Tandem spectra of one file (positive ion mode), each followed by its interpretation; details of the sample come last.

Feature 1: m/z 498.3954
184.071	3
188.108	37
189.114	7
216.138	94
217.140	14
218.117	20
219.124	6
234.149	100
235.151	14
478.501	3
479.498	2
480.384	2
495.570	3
Ion formula probably C32H52NO3+. Estimated probability 0.59. Eluted at 644 s.

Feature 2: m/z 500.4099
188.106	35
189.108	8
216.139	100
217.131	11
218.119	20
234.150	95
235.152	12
Ion formula probably C32H54NO3+. Estimated probability 0.70. Eluted at 667 s.

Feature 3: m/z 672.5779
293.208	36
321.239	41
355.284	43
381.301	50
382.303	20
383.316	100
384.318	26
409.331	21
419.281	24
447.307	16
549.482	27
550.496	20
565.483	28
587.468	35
Ion formula probably C39H78NO7+. This ion alone may not settle the call. Some main peaks are unassigned, so the spectrum may be mixed. Eluted at 701 s.

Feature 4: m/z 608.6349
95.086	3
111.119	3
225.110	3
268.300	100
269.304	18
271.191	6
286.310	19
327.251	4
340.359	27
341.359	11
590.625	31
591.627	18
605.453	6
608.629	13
Mass differences fit H2O to 590.625. Likely formula C40H81NO2 ([M+H]+, ion C40H82NO2+). This scan alone may not settle the call. Estimated probability 0.91. Eluted at 637 s.
Structure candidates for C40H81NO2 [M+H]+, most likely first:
N-[(2S,3R)-3-hydroxyoctadecan-2-yl]docosanamide, CCCCCCCCCCCCCCCCCCCCCC(=O)NC(C)C(O)CCCCCCCCCCCCCCC: 20%
CCCCCCCCCCCCCCCCCCCCCC(=O)NC(CO)CCCCCCCCCCCCCCCC (in silico): 3%
none of these: 77%

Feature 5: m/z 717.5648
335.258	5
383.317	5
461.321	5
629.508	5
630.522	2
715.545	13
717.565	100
Candidate ion formulas, none certain: C39H77N2O9+, score 0.24. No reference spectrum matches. Eluted at 733 s.

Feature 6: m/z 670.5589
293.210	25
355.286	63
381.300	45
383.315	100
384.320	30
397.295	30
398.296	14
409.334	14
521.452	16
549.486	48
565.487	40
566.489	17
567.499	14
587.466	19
Ion formula probably C39H76NO7+. Estimated probability 0.69. Eluted at 699 s.

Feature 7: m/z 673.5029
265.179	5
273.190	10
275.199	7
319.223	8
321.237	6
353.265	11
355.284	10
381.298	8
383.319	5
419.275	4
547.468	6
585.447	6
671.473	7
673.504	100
Ion formula probably C39H70NaO7+. Eluted at 674 s.

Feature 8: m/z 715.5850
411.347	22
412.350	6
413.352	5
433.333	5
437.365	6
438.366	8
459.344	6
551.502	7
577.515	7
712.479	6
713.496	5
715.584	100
Main product ions: 577.515 C35H70NaO4+, 459.344 C27H48NaO4+, 433.333 C27H45O4+, 411.347 C25H47O4+. Ion formula probably C43H80NaO6+. Estimated probability 0.61. Eluted at 659 s.

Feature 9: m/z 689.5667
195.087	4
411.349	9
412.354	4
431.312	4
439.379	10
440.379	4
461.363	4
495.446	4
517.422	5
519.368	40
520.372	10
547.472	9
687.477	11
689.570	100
Peaks explained: 517.422 C31H58NaO4+, 439.379 C27H51O4+, 195.087 C7H15O6+. Composition C41H78NaO6+; not identified further. Eluted at 627 s.

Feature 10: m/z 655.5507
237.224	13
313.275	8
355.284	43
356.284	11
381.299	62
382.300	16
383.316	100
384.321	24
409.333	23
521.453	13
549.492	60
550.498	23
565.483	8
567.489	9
Ion formula probably C39H75O7+. Eluted at 700 s.

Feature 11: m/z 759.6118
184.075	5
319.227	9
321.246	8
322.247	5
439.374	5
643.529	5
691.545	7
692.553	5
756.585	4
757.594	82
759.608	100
Candidate ion formulas, none certain: C42H83N2O9+, score 0.24. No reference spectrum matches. Eluted at 779 s.

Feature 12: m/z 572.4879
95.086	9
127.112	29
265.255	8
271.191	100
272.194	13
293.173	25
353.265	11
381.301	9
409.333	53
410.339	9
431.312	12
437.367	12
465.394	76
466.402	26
Main product ions: 271.191 C15H27O4+, 127.112 C8H15O+. Ion formula probably C33H66NO6+. Eluted at 679 s.

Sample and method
Source given for the study: food metagenome
Mass spectrometer: maXis
Preparation in this study: Ethanol extraction of food and beverage samples; C18 reversed-phase UHPLC; Bruker maXis Impact Q-TOF; positive polarity LC-MS/MS with ramped collision energies.
This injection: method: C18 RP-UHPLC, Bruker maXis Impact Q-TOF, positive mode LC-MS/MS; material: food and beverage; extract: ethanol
Dataset: Global Foodomics dataset 3500
MassIVE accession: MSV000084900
